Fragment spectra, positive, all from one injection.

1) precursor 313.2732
313.2730;591 C19H37O3+ precursor
257.2471;82 C16H33O2+
123.1168;83 C9H15+
111.1171;37
109.1013;197 C8H13+
103.0756;37
97.1015;127 C7H13+
95.0858;389 C7H11+
89.0601;52
85.1016;421 C6H13+
83.0860;257 C6H11+
81.0703;276 C6H9+
71.0861;703 C5H11+
69.0704;202 C5H9+
67.0548;162 C5H7+
57.0705;1000 C4H9+
57.0341;365 C3H5O+
55.0549;100 C4H7+
Identity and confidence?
A weak lead: MG 16:0, C19H38O4, [M+H-H2O]+. RT 5.9 min.

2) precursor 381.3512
381.3514;914 C28H45+ precursor
173.1320;286 C13H17+
159.1167;896 C12H15+
147.1168;547 C11H15+
145.1011;1000 C11H13+
133.1011;581 C10H13+
131.0854;284 C10H11+
109.1014;376 C8H13+
107.0858;292 C8H11+
105.0702;336 C8H9+
97.1015;334 C7H13+
95.0859;612 C7H11+
83.0860;350 C6H11+
81.0704;981 C6H9+
71.0861;398 C5H11+
69.0704;346 C5H9+
67.0548;304 C5H7+
57.0705;463 C4H9+
What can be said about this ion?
Likely formula C28H48O2 ([M+H-2H2O]+, ion C28H45+). Likely class: Steroids and steroid derivatives. RT 5.9 min.
Candidates for C28H48O2 [M+H-2H2O]+, with the chance of each: CC(C)C(C)CCC(C)C1CCC2C3C(O)C=C4CC(O)CCC4(C)C3CCC12C, p=0.10 | something else, p=0.90

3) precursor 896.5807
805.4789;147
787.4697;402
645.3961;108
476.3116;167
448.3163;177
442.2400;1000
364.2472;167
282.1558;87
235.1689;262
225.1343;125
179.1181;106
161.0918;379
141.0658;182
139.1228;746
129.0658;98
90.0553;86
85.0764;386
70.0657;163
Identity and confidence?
Small ions: 161.0918 C6H13N2O3+, 141.0658 C6H9N2O2+, 139.1228 C8H15N2+, 129.0658 C5H9N2O2+, 90.0553 C3H8NO2+, 85.0764 C4H9N2+. RT 5.6 min.

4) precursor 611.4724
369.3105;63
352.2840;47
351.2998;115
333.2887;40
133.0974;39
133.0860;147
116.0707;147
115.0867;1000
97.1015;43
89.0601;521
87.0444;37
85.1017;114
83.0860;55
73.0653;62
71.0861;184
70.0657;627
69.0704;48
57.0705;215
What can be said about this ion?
Small ions: 133.0860 C6H13O3+, 116.0707 C5H10NO2+, 115.0867 C5H11N2O+, 89.0601 C4H9O2+, 85.1017 C6H13+, 83.0860 C6H11+, 73.0653 C4H9O+. RT 5.9 min.

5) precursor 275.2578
107.0705;457 C4H11O3+
89.0601;1000
85.1016;334 C6H13+
71.0861;668 C5H11+
69.0704;21
57.0705;925 C4H9+
Which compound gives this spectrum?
[M+H]+ of C16H34O3; probably 2-(2-dodecoxyethoxy)ethanol, CCCCCCCCCCCCOCCOCCO or a near isomer. Likely class: Organooxygen compounds. RT 5.7 min.
Candidates for C16H34O3 [M+H]+, with the chance of each: 2-(2-dodecoxyethoxy)ethanol, CCCCCCCCCCCCOCCOCCO, p=0.77 | something else, p=0.23

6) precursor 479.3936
461.4835;72
303.3217;27
283.2732;45
265.2636;30
177.1112;49
133.0859;331
107.0705;47 C4H11O3+
99.1171;28
97.1013;24
89.0601;1000
87.0443;34
85.1016;199 C6H13+
83.0859;28
73.0654;29
71.0861;366 C5H11+
69.0705;42 C5H9+
57.0705;415 C4H9+
55.0548;31
What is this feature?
Tentatively 3,6,9,12,15,18-Hexaoxadotriacontan-1-ol, CCCCCCCCCCCCCCOCCOCCOCCOCCOCCOCCO or a related isomer (C26H54O7, [M+H]+). Likely class: Organooxygen compounds. RT 5.9 min.
Candidates for C26H54O7 [M+H]+, with the chance of each: 3,6,9,12,15,18-Hexaoxadotriacontan-1-ol, CCCCCCCCCCCCCCOCCOCCOCCOCCOCCOCCO, p=0.66 | something else, p=0.34

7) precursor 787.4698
787.4701;448 C39H63N8O9+ precursor
442.2401;1000 C18H32N7O6+
346.2371;241
318.2422;219 C20H32NO2+
302.2474;238 C20H32NO+
235.1689;902 C15H23O2+
225.1344;246
207.1124;155 C11H15N2O2+
179.1193;204
161.0920;579 C6H13N2O3+
141.0657;422 C6H9N2O2+
139.1228;566 C8H15N2+
129.0658;235 C5H9N2O2+
113.0711;230 C5H9N2O+
90.0554;147 C3H8NO2+
85.0765;499 C4H9N2+
70.0657;386 C4H8N+
69.0705;295 C5H9+
What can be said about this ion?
Ion formula probably C39H63N8O9+. This ion alone may not settle the call. RT 5.6 min.

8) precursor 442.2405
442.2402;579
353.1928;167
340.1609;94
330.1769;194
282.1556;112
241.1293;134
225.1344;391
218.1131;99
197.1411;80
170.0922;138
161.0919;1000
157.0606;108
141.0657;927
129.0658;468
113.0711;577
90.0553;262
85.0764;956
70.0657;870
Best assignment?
Small ions: 170.0922 C7H12N3O2+, 161.0919 C6H13N2O3+, 157.0606 C6H9N2O3+, 141.0657 C6H9N2O2+, 129.0658 C5H9N2O2+, 113.0711 C5H9N2O+, 90.0553 C3H8NO2+, 85.0764 C4H9N2+, 70.0657 C4H8N+. RT 5.6 min.

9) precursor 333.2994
241.2717;70
240.2683;34
151.0964;167 C6H15O4+
133.0859;97
107.0706;33
99.1171;31
92.0579;71
91.0546;161 C7H7+
89.0601;848
85.1016;453 C6H13+
71.0861;830 C5H11+
69.0704;29
58.0658;84
57.0705;1000 C4H9+
Which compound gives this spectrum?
Tentatively 2-[2-(2-tridecoxyethoxy)ethoxy]ethanol, CCCCCCCCCCCCCOCCOCCOCCO or a related isomer (C19H40O4, [M+H]+). RT 5.7 min.
Candidates for C19H40O4 [M+H]+, with the chance of each: 2-[2-(2-tridecoxyethoxy)ethoxy]ethanol, CCCCCCCCCCCCCOCCOCCOCCO, p=0.57 | 2-[2-[2-(11-methyldodecoxy)ethoxy]ethoxy]ethanol, CC(C)CCCCCCCCCCOCCOCCOCCO, p=0.06 | something else, p=0.37

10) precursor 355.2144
337.1062;20
124.9902;23
107.0705;1000 C4H11O3+
89.0601;482 C4H9O2+
85.1016;117 C6H13+
71.0861;222 C5H11+
57.0705;321 C4H9+
Annotation?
[M+H]+ of C16H34O6S; probably 2-(2-dodecoxyethoxy)ethyl hydrogen sulfate, CCCCCCCCCCCCOCCOCCOS(=O)(=O)O or a near isomer. Likely class: Organic sulfuric acids and derivatives. RT 5.7 min.
Candidates for C16H34O6S [M+H]+, with the chance of each: 2-(2-dodecoxyethoxy)ethyl hydrogen sulfate, CCCCCCCCCCCCOCCOCCOS(=O)(=O)O, p=0.72 | something else, p=0.28

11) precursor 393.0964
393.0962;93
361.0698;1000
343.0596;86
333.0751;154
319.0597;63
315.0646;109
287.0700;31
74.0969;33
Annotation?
Likely formula C22H16O7 ([M+H]+, ion C22H17O7+). RT 5.9 min.

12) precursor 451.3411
433.3304;370
415.3199;428 C27H43O3+
121.1012;152 C9H13+
119.0855;179 C9H11+
109.1013;188 C8H13+
107.0856;133 C8H11+
95.0859;309 C7H11+
93.0702;203 C7H9+
83.0860;322 C6H11+
81.0703;430 C6H9+
79.0547;129 C6H7+
75.1002;186
74.0969;1000
71.0861;168 C5H11+
69.0704;242 C5H9+
67.0548;353 C5H7+
57.0705;340 C4H9+
55.0549;167 C4H7+
Annotation?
Ion formula probably C27H47O5+. RT 5.7 min.

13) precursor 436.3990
89.0601;55
74.0969;1000
71.0861;24
57.0705;104 C4H9+
Best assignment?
The ion is C24H54NO5+. Likely class: Organooxygen compounds. A better scan would help confirm this. RT 5.9 min.

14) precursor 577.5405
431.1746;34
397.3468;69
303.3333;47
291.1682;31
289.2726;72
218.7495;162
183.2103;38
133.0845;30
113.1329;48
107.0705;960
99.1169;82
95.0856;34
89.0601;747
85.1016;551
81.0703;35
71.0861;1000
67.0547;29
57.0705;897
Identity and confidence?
Small ions: 107.0705 C4H11O3+, 99.1169 C7H15+, 89.0601 C4H9O2+, 85.1016 C6H13+, 71.0861 C5H11+. RT 5.8 min.

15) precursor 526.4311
327.2010;32
183.2106;28
177.1119;118
133.0859;471
117.0912;29
113.1326;29
111.1171;22
107.0708;29
99.1170;47 C7H15+
97.1013;23
89.0601;1000
87.0444;36
85.1016;259 C6H13+
73.0654;59 C4H9O+
71.0861;399 C5H11+
69.0704;50 C5H9+
57.0705;419 C4H9+
Identity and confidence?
Tentatively CCCCCCCCCCCCCOCCOCCOCCOCCOCCOCCOCCO or a related isomer (C27H56O8, [M+NH4]+). Likely class: Organooxygen compounds. RT 5.8 min.
Candidates for C27H56O8 [M+NH4]+, with the chance of each: CCCCCCCCCCCCCOCCOCCOCCOCCOCCOCCOCCO, p=0.69 | CC(C)CCCCCCCCCCOCCOCCOCCOCCOCCOCCOCCO, p=0.04 | something else, p=0.27

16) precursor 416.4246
416.4243;1000 C29H54N+ precursor
324.3618;13
248.2663;7
248.2368;119 C17H30N+
220.2057;106 C15H26N+
218.0945;27
176.1274;11
151.0961;9
133.0860;6
104.1019;10
97.0649;7
91.0545;31 C7H7+
89.0600;23
85.1014;6 C6H13+
71.0859;13 C5H11+
58.0656;11 C3H8N+
57.0705;26 C4H9+
What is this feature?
Likely formula C29H54N ([M]+, ion C29H54N+). RT 5.8 min.
Candidates for C29H54N [M]+, with the chance of each: 4-decyl-1-tetradecylpyridin-1-ium, CCCCCCCCCCCCCC[n+]1ccc(CCCCCCCCCC)cc1, p=0.24 | 3-decyl-1-tetradecylpyridin-1-ium, CCCCCCCCCCCCCC[n+]1cccc(CCCCCCCCCC)c1, p=0.12 | 1,4-didodecylpyridin-1-ium, CCCCCCCCCCCCc1cc[n+](CCCCCCCCCCCC)cc1, p=0.04 | CCCCCCCCCCCCCC[N+](C)(C)CCCCCCCc1ccccc1 (in silico), p=0.03 | CCCCCCCCCCCC[N+](C)(C)CCCCCCCCCc1ccccc1 (in silico), p=0.03 | something else, p=0.54

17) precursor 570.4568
219.1185;29
183.2108;25
177.1120;108 C8H17O4+
133.0859;441 C6H13O3+
117.0911;38
113.1325;22
111.1169;24
107.0705;29
99.1170;38
97.1017;29
89.0601;1000 C4H9O2+
87.0445;49 C4H7O2+
85.1016;227 C6H13+
83.0858;24
73.0653;70 C4H9O+
71.0860;340 C5H11+
69.0703;32
57.0705;370 C4H9+
Annotation?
Tentatively CCCCCCCCCCCCCOCCOCCOCCOCCOCCOCCOCCOCCO or a related isomer (C29H60O9, [M+NH4]+). RT 5.8 min.
Candidates for C29H60O9 [M+NH4]+, with the chance of each: CCCCCCCCCCCCCOCCOCCOCCOCCOCCOCCOCCOCCO, p=0.41 | CC(C)CCCCCCCCCCOCCOCCOCCOCCOCCOCCOCCOCCO, p=0.10 | something else, p=0.49

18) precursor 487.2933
239.1485;68 C10H23O6+
177.1123;58 C8H17O4+
151.0973;25
142.9386;52
133.0859;360 C6H13O3+
129.0910;89 C7H13O2+
111.0806;190 C7H11O+
107.0707;37
99.1173;29
89.0601;1000 C4H9O2+
85.1016;201 C6H13+
83.0860;102 C6H11+
73.0654;49 C4H9O+
71.0861;311 C5H11+
69.0704;44 C5H9+
57.0705;375 C4H9+
55.0547;28
55.0185;57 C3H3O+
What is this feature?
Tentatively C12-alkyl-5-ethoxy-sulfate, CCCCCCCCCCCCOCCOCCOCCOCCOCCOS(=O)(=O)O or a related isomer (C22H46O9S, [M+H]+). Likely class: Organic sulfuric acids and derivatives. RT 5.9 min.
Candidates for C22H46O9S [M+H]+, with the chance of each: C12-alkyl-5-ethoxy-sulfate, CCCCCCCCCCCCOCCOCCOCCOCCOCCOS(=O)(=O)O, p=0.66 | something else, p=0.34

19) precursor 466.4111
386.2950;218
239.1489;25
177.1119;48
134.0893;79
133.0859;291
107.0704;25
90.0634;165
89.0601;1000
87.0443;31
86.1049;43
85.1016;158 C6H13+
73.0653;43 C4H9O+
72.0894;72
71.0861;299 C5H11+
69.0704;27
58.0739;65
57.0705;336 C4H9+
Annotation?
Tentatively CCCCCCCCCCCCCCCOCCOCCOCCOCCOCCO or a related isomer (C25H52O6, [M+NH4]+). Likely class: Organooxygen compounds. RT 5.8 min.
Candidates for C25H52O6 [M+NH4]+, with the chance of each: CCCCCCCCCCCCCCCOCCOCCOCCOCCOCCO, p=0.54 | something else, p=0.46

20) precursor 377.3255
195.1224;113 C8H19O5+
177.1120;28
151.0965;28
133.0859;185
127.1481;21
107.0704;36
99.1171;25
89.0601;543
85.1016;425 C6H13+
83.0860;27
71.0861;745 C5H11+
69.0704;50 C5H9+
57.0705;1000 C4H9+
What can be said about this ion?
Tentatively 2-[2-[2-(2-tridecoxyethoxy)ethoxy]ethoxy]ethanol, CCCCCCCCCCCCCOCCOCCOCCOCCO or a related isomer (C21H44O5, [M+H]+). Likely class: Organooxygen compounds. RT 5.6 min.
Candidates for C21H44O5 [M+H]+, with the chance of each: 2-[2-[2-(2-tridecoxyethoxy)ethoxy]ethoxy]ethanol, CCCCCCCCCCCCCOCCOCCOCCOCCO, p=0.57 | something else, p=0.43

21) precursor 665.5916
333.2982;47
311.2541;139
151.0964;668 C6H15O4+
133.0860;214
129.1470;255
128.1434;879
126.0628;49
125.0599;81 C7H9O2+
115.1313;103
114.1279;665
100.1124;234
89.0601;1000
85.1017;219 C6H13+
73.9487;45
73.9441;72
71.0861;550 C5H11+
58.0657;69
57.0705;588 C4H9+
What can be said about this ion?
Likely formula C19H40O4 ([2M+H]+, ion C38H81O8+). This ion alone may not settle the call. RT 5.8 min.

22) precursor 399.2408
399.2407;162 C18H39O7S+ precursor
296.2958;109
241.1045;43
240.1004;34
151.0964;353 C6H15O4+
150.0267;117
149.0232;225
142.9385;286
133.0860;149 C6H13O3+
109.1015;43 C8H13+
107.0704;74 C4H11O3+
99.1170;35
89.0602;1000 C4H9O2+
85.1017;210 C6H13+
83.0857;32
81.0703;35
71.0860;305 C5H11+
57.0705;383 C4H9+
What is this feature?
Tentatively 2-[2-(2-dodecoxyethoxy)ethoxy]ethyl hydrogen sulfate, CCCCCCCCCCCCOCCOCCOCCOS(=O)(=O)O or a related isomer (C18H38O7S, [M+H]+). Likely class: Organic sulfuric acids and derivatives. RT 5.9 min.
Candidates for C18H38O7S [M+H]+, with the chance of each: 2-[2-(2-dodecoxyethoxy)ethoxy]ethyl hydrogen sulfate, CCCCCCCCCCCCOCCOCCOCCOS(=O)(=O)O, p=0.61 | something else, p=0.39

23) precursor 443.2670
363.3118;46 C20H43O5+
363.2500;29
195.1225;167 C8H19O5+
177.1120;48 C8H17O4+
151.0967;40 C6H15O4+
142.9385;229
133.0859;286 C6H13O3+
107.0704;70 C4H11O3+
99.1172;33
97.1014;24
89.0601;1000 C4H9O2+
85.1016;158 C6H13+
73.0654;38
71.0861;262 C5H11+
57.0705;332 C4H9+
Best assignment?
Tentatively CCCCCCCCCCCCOCCOCCOCCOCCOS(=O)(=O)O or a related isomer (C20H42O8S, [M+H]+). Likely class: Organic sulfuric acids and derivatives. RT 5.9 min.
Candidates for C20H42O8S [M+H]+, with the chance of each: CCCCCCCCCCCCOCCOCCOCCOCCOS(=O)(=O)O, p=0.51 | something else, p=0.49

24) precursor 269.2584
269.2582;1000 C16H33N2O+ precursor
214.2161;30 C13H28NO+
101.0712;147 C4H9N2O+
85.1014;8 C6H13+
83.0861;6
72.0449;33 C3H6NO+
71.0861;18 C5H11+
69.0705;5
58.0658;43 C3H8N+
57.0705;26 C4H9+
56.0501;169 C3H6N+
Best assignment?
Likely formula C16H32N2O ([M+H]+, ion C16H33N2O+). RT 5.7 min.

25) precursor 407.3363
177.1120;35
133.0859;271
107.0706;27
99.1173;21
97.1017;27
89.0601;1000
85.1016;194 C6H13+
75.1002;61
74.0969;307
73.0653;53 C4H9O+
71.0861;333 C5H11+
69.0704;28
57.0705;428 C4H9+
Annotation?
[M+H]+ of C22H46O6; probably Laureth-5, CCCCCCCCCCCCOCCOCCOCCOCCOCCO or a near isomer. Likely class: Organooxygen compounds. RT 5.7 min.
Candidates for C22H46O6 [M+H]+, with the chance of each: Laureth-5, CCCCCCCCCCCCOCCOCCOCCOCCOCCO, p=0.80 | something else, p=0.20

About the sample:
Organism or sample type: Streptomyces sp.
Acquired on: Q Exactive HF
Dataset: Tuebingen Natural Product discover Class
Keywords: Natural compounds, Streptomyces
